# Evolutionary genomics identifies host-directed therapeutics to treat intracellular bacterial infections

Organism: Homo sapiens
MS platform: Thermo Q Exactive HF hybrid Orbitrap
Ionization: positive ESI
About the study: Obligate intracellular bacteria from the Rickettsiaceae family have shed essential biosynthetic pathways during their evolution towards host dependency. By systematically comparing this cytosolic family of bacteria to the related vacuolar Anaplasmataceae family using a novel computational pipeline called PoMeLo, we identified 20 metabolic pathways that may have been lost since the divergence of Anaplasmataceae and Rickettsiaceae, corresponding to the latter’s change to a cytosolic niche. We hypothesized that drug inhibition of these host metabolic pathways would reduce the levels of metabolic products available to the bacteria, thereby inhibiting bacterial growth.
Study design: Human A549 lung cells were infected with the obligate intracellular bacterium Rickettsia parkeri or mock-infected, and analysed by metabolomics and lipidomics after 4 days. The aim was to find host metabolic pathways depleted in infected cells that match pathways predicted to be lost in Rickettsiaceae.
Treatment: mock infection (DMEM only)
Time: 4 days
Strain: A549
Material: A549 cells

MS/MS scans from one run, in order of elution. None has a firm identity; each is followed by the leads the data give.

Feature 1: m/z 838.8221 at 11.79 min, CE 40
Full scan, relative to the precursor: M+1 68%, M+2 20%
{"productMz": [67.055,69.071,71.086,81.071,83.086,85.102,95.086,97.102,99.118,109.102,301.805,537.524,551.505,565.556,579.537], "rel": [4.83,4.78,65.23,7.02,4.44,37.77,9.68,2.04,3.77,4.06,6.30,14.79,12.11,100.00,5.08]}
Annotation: Composition C53H108NO5+; not identified further.

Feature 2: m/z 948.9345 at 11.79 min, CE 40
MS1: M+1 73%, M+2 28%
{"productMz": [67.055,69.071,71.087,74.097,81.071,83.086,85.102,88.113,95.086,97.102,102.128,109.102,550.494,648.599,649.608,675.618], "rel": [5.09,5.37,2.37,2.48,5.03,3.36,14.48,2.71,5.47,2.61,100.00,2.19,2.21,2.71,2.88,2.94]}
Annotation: Low-mass fragments fit 102.128 C6H16N+, 95.086 C7H11+, 85.102 C6H13+, 81.071 C6H9+, 69.071 C5H9+, 67.055 C5H7+.

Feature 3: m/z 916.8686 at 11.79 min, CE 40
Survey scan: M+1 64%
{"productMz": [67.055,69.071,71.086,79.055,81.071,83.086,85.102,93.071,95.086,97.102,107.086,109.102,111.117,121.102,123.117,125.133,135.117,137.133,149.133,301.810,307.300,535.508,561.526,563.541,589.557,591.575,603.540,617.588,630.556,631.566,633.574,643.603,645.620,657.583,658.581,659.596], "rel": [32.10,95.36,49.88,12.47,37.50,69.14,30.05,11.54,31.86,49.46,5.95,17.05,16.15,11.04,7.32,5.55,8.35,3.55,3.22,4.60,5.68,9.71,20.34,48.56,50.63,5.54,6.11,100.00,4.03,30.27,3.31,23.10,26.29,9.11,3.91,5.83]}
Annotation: Composition C59H114NO5+; not identified further. Likely class: Glycerolipids. Confidence 0.92.
Assigned peaks: 67.055 C5H7+; 69.071 C5H9+; 71.086 C5H11+; 79.055 C6H7+; 81.071 C6H9+; 83.086 C6H11+; 85.102 C6H13+; 93.071 C7H9+; 95.086 C7H11+; 97.102 C7H13+; 107.086 C8H11+; 109.102 C8H13+; 111.117 C8H15+; 121.102 C9H13+; 123.117 C9H15+; 125.133 C9H17+; 135.117 C10H15+; 307.300 C21H39O+; 561.526 C37H69O3+; 589.557 C39H73O3+; 591.575 C39H75O3+; 603.540 C39H71O4+; 645.620 C43H81O3+

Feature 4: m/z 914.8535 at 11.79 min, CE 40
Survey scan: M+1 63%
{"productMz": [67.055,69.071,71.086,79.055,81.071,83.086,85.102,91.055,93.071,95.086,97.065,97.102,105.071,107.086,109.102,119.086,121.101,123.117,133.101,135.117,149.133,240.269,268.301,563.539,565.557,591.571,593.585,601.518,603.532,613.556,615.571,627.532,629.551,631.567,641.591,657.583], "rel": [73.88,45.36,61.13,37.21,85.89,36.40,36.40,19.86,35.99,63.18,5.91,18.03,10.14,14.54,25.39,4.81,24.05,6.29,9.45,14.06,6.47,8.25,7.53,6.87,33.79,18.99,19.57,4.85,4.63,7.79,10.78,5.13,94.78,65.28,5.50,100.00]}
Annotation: Ion formula probably C59H112NO5+. Confidence 0.90.
Assigned peaks: 67.055 C5H7+; 69.071 C5H9+; 71.086 C5H11+; 79.055 C6H7+; 81.071 C6H9+; 83.086 C6H11+; 85.102 C6H13+; 91.055 C7H7+; 93.071 C7H9+; 95.086 C7H11+; 97.065 C6H9O+; 97.102 C7H13+; 105.071 C8H9+; 107.086 C8H11+; 109.102 C8H13+; 119.086 C9H11+; 121.101 C9H13+; 123.117 C9H15+; 133.101 C10H13+; 135.117 C10H15+; 149.133 C11H17+; 240.269 C16H34N+; 268.301 C18H38N+; 565.557 C37H73O3+; 631.567 C41H75O4+; 641.591 C43H77O3+

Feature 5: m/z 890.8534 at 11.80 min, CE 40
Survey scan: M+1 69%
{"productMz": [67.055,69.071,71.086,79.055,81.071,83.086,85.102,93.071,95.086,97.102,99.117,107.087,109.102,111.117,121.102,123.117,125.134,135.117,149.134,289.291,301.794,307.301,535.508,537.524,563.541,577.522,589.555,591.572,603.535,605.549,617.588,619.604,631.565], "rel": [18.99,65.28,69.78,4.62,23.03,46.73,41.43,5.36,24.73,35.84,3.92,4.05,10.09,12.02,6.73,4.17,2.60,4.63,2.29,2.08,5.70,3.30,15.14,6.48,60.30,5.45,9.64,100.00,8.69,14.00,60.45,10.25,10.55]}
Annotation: Composition C57H112NO5+; not identified further. Likely class: Glycerolipids. Confidence 0.98.
Assigned peaks: 67.055 C5H7+; 69.071 C5H9+; 71.086 C5H11+; 79.055 C6H7+; 81.071 C6H9+; 83.086 C6H11+; 85.102 C6H13+; 93.071 C7H9+; 95.086 C7H11+; 97.102 C7H13+; 107.087 C8H11+; 109.102 C8H13+; 111.117 C8H15+; 121.102 C9H13+; 123.117 C9H15+; 135.117 C10H15+; 577.522 C37H69O4+

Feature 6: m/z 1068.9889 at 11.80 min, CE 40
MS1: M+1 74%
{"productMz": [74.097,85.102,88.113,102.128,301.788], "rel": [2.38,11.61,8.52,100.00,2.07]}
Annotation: Ion formula probably C69H130NO6+. A better scan would help confirm this. Confidence 0.71.
Assigned peaks: 85.102 C6H13+

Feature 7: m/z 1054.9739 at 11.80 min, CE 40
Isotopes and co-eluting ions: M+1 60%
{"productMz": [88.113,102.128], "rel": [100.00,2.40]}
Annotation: Ion formula probably C68H128NO6+. A better scan would help confirm this. Confidence 0.70.

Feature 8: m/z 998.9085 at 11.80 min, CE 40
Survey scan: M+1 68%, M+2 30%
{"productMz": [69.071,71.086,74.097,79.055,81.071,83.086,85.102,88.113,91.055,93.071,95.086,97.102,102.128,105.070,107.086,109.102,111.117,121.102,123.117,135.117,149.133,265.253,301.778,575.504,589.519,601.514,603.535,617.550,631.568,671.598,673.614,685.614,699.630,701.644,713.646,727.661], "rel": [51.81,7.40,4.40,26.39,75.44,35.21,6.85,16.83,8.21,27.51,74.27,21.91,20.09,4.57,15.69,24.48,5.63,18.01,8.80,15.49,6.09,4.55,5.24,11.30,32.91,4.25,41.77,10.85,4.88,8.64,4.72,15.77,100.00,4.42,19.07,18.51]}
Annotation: Composition C64H120NO6+; not identified further. Likely class: Glycerolipids. Confidence 0.92.
Assigned peaks: 69.071 C5H9+; 71.086 C5H11+; 79.055 C6H7+; 81.071 C6H9+; 83.086 C6H11+; 85.102 C6H13+; 91.055 C7H7+; 93.071 C7H9+; 95.086 C7H11+; 97.102 C7H13+; 105.070 C8H9+; 107.086 C8H11+; 109.102 C8H13+; 111.117 C8H15+; 121.102 C9H13+; 123.117 C9H15+; 135.117 C10H15+; 149.133 C11H17+; 631.568 C41H75O4+; 713.646 C47H85O4+

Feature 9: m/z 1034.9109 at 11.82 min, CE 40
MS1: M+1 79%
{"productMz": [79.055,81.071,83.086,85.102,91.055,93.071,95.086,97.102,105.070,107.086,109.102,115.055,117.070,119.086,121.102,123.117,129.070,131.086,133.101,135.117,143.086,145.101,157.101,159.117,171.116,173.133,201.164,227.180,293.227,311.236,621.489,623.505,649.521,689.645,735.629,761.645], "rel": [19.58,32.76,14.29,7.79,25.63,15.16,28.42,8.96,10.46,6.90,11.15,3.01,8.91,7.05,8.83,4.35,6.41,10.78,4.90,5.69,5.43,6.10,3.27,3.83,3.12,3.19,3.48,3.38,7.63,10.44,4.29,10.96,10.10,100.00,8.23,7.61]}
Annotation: Composition C67H120NO6+; not identified further. Confidence 0.98.
Assigned peaks: 79.055 C6H7+; 81.071 C6H9+; 83.086 C6H11+; 85.102 C6H13+; 91.055 C7H7+; 93.071 C7H9+; 95.086 C7H11+; 97.102 C7H13+; 105.070 C8H9+; 107.086 C8H11+; 109.102 C8H13+; 117.070 C9H9+; 119.086 C9H11+; 121.102 C9H13+; 123.117 C9H15+; 129.070 C10H9+; 131.086 C10H11+; 133.101 C10H13+; 135.117 C10H15+; 143.086 C11H11+; 145.101 C11H13+; 623.505 C41H67O4+; 649.521 C43H69O4+

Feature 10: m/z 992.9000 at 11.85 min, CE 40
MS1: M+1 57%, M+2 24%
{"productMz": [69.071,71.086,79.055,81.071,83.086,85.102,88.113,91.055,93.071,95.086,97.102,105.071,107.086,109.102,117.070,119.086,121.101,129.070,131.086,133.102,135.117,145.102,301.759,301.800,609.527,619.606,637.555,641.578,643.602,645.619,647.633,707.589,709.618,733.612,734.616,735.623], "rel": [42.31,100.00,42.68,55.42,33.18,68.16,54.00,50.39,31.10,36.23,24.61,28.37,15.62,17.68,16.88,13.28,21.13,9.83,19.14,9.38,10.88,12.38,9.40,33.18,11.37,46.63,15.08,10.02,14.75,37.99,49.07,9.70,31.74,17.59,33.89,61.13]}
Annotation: Ion formula probably C65H118NO5+. Confidence 0.59.
Assigned peaks: 69.071 C5H9+; 71.086 C5H11+; 79.055 C6H7+; 81.071 C6H9+; 83.086 C6H11+; 85.102 C6H13+; 91.055 C7H7+; 93.071 C7H9+; 95.086 C7H11+; 97.102 C7H13+; 105.071 C8H9+; 107.086 C8H11+; 109.102 C8H13+; 117.070 C9H9+; 119.086 C9H11+; 121.101 C9H13+; 129.070 C10H9+; 131.086 C10H11+; 133.102 C10H13+; 135.117 C10H15+; 145.102 C11H13+; 609.527 C41H69O3+; 619.606 C41H79O3+; 641.578 C42H75NO3+•; 709.618 C47H81O4+; 735.623 C48H81NO4+•

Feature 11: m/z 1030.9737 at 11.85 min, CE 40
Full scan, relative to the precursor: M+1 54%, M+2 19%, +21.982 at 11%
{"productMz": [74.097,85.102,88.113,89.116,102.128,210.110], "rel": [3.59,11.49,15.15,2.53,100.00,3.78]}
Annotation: Ion formula probably C66H128NO6+. Confidence 0.86.
Assigned peaks: 85.102 C6H13+

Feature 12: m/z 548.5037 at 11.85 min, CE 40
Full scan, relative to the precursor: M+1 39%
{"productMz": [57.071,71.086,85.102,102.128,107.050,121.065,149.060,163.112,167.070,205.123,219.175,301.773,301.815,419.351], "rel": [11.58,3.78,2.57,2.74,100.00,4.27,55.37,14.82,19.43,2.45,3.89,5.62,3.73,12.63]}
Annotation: [M+NH4]+ of C35H62O3; probably Irganox 1076, CCCCCCCCCCCCCCCCCCOC(=O)CCc1cc(C(C)(C)C)c(O)c(C(C)(C)C)c1 or a near isomer. Confidence 0.82.
Candidates for C35H62O3 [M+NH4]+, with the chance of each: 82% Irganox 1076, CCCCCCCCCCCCCCCCCCOC(=O)CCc1cc(C(C)(C)C)c(O)c(C(C)(C)C)c1; 18% not listed
Assigned peaks: 57.071 C4H9+; 107.050 C7H7O+; 121.065 C8H9O+; 149.060 C9H9O2+; 163.112 C11H15O+; 167.070 C9H11O3+

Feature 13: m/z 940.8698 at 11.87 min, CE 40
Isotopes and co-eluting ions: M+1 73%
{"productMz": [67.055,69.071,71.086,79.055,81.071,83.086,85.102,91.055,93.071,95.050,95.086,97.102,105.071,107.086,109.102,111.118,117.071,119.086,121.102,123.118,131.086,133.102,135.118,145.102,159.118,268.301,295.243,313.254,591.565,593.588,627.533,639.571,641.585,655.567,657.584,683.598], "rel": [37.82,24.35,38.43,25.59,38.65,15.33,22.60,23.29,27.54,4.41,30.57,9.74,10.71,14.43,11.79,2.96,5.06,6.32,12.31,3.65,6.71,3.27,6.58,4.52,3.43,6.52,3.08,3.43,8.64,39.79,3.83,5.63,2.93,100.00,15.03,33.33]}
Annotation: Low-mass fragments fit 135.118 C10H15+, 131.086 C10H11+, 121.102 C9H13+, 119.086 C9H11+, 117.071 C9H9+, 109.102 C8H13+, 107.086 C8H11+, 105.071 C8H9+, 97.102 C7H13+, 95.086 C7H11+, 93.071 C7H9+, 91.055 C7H7+, 85.102 C6H13+, 83.086 C6H11+, 81.071 C6H9+, 79.055 C6H7+, 71.086 C5H11+, 69.071 C5H9+, 67.055 C5H7+. Often a marker: 91.055 (benzyl or tropylium); isomers are possible.

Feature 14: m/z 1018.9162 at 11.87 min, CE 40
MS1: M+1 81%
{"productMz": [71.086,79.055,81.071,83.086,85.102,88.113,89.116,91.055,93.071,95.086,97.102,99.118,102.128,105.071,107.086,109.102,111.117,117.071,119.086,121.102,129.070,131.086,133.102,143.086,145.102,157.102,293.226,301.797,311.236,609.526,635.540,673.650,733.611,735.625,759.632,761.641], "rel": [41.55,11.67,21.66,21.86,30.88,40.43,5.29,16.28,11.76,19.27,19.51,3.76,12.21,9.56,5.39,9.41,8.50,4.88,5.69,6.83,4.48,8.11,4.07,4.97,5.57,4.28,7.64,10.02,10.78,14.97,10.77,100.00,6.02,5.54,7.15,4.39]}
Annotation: Ion formula probably C67H120NO5+. Confidence 0.68.
Assigned peaks: 71.086 C5H11+; 79.055 C6H7+; 81.071 C6H9+; 83.086 C6H11+; 85.102 C6H13+; 91.055 C7H7+; 93.071 C7H9+; 95.086 C7H11+; 97.102 C7H13+; 105.071 C8H9+; 107.086 C8H11+; 109.102 C8H13+; 111.117 C8H15+; 117.071 C9H9+; 119.086 C9H11+; 121.102 C9H13+; 129.070 C10H9+; 131.086 C10H11+; 133.102 C10H13+; 143.086 C11H11+; 145.102 C11H13+; 157.102 C12H13+; 609.526 C41H69O3+

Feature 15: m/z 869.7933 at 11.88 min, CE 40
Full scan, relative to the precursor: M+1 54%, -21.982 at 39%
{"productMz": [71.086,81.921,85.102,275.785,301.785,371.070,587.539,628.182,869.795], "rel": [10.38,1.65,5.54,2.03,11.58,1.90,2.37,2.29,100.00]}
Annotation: Ion formula probably C55H106NaO5+. Another ion of the same compound would help confirm this.

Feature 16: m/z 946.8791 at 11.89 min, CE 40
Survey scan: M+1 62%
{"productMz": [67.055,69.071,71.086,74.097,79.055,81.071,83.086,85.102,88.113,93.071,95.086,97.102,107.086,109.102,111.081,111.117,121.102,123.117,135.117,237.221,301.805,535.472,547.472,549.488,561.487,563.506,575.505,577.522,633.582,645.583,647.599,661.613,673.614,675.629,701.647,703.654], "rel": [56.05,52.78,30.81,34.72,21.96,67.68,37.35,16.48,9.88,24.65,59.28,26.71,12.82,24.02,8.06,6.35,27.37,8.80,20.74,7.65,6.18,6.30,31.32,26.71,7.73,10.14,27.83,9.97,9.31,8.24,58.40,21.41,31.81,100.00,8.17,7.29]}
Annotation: Composition C60H116NO6+; not identified further. Confidence 0.98.
Assigned peaks: 67.055 C5H7+; 69.071 C5H9+; 71.086 C5H11+; 79.055 C6H7+; 81.071 C6H9+; 83.086 C6H11+; 85.102 C6H13+; 93.071 C7H9+; 95.086 C7H11+; 97.102 C7H13+; 107.086 C8H11+; 109.102 C8H13+; 111.081 C7H11O+; 111.117 C8H15+; 121.102 C9H13+; 123.117 C9H15+; 135.117 C10H15+; 563.506 C36H67O4+; 575.505 C37H67O4+; 577.522 C37H69O4+; 645.583 C42H77O4+; 647.599 C42H79O4+; 701.647 C46H85O4+
